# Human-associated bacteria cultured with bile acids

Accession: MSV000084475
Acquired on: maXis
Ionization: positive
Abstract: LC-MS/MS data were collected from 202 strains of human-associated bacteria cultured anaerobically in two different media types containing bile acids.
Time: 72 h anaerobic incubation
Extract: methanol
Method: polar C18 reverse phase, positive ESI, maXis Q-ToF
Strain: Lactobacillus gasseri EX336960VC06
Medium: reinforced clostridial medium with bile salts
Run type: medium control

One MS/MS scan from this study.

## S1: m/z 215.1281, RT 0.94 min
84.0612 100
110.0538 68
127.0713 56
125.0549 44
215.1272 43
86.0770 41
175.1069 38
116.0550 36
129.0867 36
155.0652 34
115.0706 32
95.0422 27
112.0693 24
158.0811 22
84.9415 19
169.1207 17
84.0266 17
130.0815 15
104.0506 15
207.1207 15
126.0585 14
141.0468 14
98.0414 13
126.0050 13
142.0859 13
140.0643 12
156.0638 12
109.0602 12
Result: Tentative composition C11H19O4+. This spectrum alone may not be enough to confirm it. Much of the strong signal is not assigned to this ion.
